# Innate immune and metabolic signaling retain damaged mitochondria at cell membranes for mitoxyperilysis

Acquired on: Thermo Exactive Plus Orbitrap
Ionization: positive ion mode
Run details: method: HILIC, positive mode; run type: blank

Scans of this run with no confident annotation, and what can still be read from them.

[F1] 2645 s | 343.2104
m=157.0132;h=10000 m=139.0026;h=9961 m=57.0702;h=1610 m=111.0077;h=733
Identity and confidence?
Tentatively tributyl (Z)-prop-1-ene-1,2,3-tricarboxylate, CCCCOC(=O)C=C(CC(=O)OCCCC)C(=O)OCCCC or a related isomer (C18H30O6, [M+H]+).
Peak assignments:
57.0702 = C4H9+
111.0077 = C5H3O3+
157.0132 = C6H5O5+

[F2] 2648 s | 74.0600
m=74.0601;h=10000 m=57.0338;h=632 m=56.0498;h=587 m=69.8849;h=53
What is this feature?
Ion formula C3H8NO+; adduct and structure open. This scan alone may not settle the call.
Peak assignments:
56.0498 = C3H6N+ loss of H2O
57.0338 = C3H5O+ loss of NH3
74.0601 = C3H8NO+ precursor
Structure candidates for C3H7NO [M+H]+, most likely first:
Aminoacetone, CC(=O)CN, p=23%
Propanamide, CCC(N)=O, p=14%
N-Methylacetamide, CNC(C)=O, p=11%
none of these, p=52%

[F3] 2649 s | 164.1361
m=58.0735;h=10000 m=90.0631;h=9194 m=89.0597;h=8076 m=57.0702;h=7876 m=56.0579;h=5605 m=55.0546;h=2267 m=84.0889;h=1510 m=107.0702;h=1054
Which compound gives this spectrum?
No formula scored well. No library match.

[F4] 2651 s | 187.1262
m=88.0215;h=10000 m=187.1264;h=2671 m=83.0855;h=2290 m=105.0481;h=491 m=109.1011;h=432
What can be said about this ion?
Likely 3-cyclohexyl-1,1-dimethylthiourea, CN(C)C(=S)NC1CCCCC1 (C9H18N2S, [M+H]+).
Peak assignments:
83.0855 = C6H11+
88.0215 = C3H6NS+ loss of C6H13N
105.0481 = C3H9N2S+ loss of C6H10
109.1011 = C8H13+ loss of CH6N2S
187.1264 = C9H19N2S+ precursor
Structure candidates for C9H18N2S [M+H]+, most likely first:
3-cyclohexyl-1,1-dimethylthiourea, CN(C)C(=S)NC1CCCCC1, p=74%
none of these, p=26%

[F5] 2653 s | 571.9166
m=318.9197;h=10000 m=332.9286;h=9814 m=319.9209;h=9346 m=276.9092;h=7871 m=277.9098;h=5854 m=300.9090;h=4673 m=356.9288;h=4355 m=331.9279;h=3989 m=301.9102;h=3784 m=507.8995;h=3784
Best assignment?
Reads as inorganic or metal-containing ion.

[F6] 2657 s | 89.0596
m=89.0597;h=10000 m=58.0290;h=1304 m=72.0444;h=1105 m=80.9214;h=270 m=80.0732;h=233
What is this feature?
Ion formula C4H9O2+; adduct and structure open. May be an in-source fragment.

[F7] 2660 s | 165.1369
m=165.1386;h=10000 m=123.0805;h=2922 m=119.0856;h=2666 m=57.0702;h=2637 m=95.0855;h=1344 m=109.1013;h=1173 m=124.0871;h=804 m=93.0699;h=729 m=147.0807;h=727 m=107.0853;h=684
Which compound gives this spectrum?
Low-mass fragments fit 119.0856 C9H11+, 109.1013 C8H13+, 107.0853 C8H11+, 95.0855 C7H11+, 93.0699 C7H9+, 57.0702 C4H9+. No formula scored well. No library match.

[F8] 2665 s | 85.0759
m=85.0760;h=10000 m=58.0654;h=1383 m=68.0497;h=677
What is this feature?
C4H9N2+; most likely C4H8N2 as [M+H]+. No structure assigned.
Peak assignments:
58.0654 = C3H8N+ loss of HCN
68.0497 = C4H6N+ loss of NH3
85.0760 = C4H9N2+ precursor
Structure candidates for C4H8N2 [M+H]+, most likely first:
4-aminobutanenitrile, N#CCCCN, p=6%
2-methylpropane-1,3-diimine, CC(C=N)C=N, p=4%
none of these, p=90%

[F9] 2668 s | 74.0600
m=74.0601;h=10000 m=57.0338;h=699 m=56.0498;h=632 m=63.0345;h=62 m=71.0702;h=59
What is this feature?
Ion formula C3H8NO+; adduct and structure open.
Peak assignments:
56.0498 = C3H6N+ loss of H2O
57.0338 = C3H5O+ loss of NH3
74.0601 = C3H8NO+ precursor
Structure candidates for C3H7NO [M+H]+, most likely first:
Aminoacetone, CC(=O)CN, p=25%
Propanamide, CCC(N)=O, p=16%
N-Methylacetamide, CNC(C)=O, p=13%
none of these, p=46%

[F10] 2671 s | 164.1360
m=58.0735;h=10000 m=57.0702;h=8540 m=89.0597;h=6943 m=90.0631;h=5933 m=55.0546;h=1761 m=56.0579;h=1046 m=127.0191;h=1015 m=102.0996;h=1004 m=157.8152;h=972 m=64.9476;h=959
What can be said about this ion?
No formula scored well. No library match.

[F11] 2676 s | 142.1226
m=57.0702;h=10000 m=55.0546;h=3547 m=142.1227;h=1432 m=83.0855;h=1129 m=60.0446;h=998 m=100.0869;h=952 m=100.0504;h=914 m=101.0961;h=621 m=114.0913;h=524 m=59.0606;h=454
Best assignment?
Ion formula probably C8H16NO+.
Peak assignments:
55.0546 = C4H7+ loss of C4H9NO
57.0702 = C4H9+ loss of C4H7NO
60.0446 = C2H6NO+ loss of C6H10
83.0855 = C6H11+ loss of C2H5NO
101.0961 = C6H13O+ loss of C2H3N
114.0913 = C6H12NO+ loss of C2H4
142.1227 = C8H16NO+ precursor

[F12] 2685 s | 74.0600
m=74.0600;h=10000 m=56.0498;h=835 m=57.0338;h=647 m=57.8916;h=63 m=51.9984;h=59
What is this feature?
Ion formula C3H8NO+; adduct and structure open.
Peak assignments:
56.0498 = C3H6N+ loss of H2O
57.0338 = C3H5O+ loss of NH3
74.0600 = C3H8NO+ precursor
Structure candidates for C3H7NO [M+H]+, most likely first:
Aminoacetone, CC(=O)CN, p=25%
Propanamide, CCC(N)=O, p=13%
2-methylaziridin-2-ol, CC1(O)CN1, p=11%
N-Methylacetamide, CNC(C)=O, p=10%
none of these, p=41%

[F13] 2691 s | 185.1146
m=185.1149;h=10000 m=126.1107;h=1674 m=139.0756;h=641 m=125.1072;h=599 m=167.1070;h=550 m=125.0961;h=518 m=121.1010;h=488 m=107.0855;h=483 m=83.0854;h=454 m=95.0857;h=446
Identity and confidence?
Low-mass fragments fit 139.0756 C8H11O2+, 125.1072 C7H13N2+. No formula scored well. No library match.

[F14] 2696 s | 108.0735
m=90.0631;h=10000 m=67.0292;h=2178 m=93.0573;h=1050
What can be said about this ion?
Ion formula probably C4H11O3+. What was isolated is the M+1 isotope of that ion.

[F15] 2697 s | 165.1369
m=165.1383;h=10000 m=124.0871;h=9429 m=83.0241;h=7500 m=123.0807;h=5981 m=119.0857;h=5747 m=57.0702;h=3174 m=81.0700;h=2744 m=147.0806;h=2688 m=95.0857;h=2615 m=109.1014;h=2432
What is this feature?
Low-mass fragments fit 119.0857 C9H11+, 109.1014 C8H13+, 95.0857 C7H11+, 81.0700 C6H9+, 57.0702 C4H9+. No formula scored well. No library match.

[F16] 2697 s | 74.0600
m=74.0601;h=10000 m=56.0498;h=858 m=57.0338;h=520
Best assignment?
C3H8NO+; most likely C3H7NO as [M+H]+. No structure assigned.
Peak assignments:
56.0498 = C3H6N+ loss of H2O
57.0338 = C3H5O+ loss of NH3
74.0601 = C3H8NO+ precursor
Structure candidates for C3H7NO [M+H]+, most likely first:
Aminoacetone, CC(=O)CN, p=39%
Propanamide, CCC(N)=O, p=9%
2-aminoprop-2-en-1-ol, C=C(N)CO, p=3%
none of these, p=49%

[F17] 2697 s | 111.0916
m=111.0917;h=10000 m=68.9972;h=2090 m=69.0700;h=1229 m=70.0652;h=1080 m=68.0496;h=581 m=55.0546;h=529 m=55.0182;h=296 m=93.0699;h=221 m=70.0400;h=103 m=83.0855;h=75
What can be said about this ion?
Ion formula C6H11N2+; adduct and structure open.
Peak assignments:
55.0546 = C4H7+ loss of C2H4N2
68.0496 = C4H6N+ loss of C2H5N
69.0700 = C5H9+ loss of CH2N2
70.0652 = C4H8N+ loss of C2H3N
111.0917 = C6H11N2+ precursor

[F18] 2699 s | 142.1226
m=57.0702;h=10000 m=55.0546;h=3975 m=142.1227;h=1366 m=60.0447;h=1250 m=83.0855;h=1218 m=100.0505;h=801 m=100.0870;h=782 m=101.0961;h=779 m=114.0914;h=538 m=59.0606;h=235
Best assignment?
Ion formula probably C8H16NO+.
Peak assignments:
55.0546 = C4H7+ loss of C4H9NO
57.0702 = C4H9+ loss of C4H7NO
60.0447 = C2H6NO+ loss of C6H10
83.0855 = C6H11+ loss of C2H5NO
101.0961 = C6H13O+ loss of C2H3N
114.0914 = C6H12NO+ loss of C2H4
142.1227 = C8H16NO+ precursor
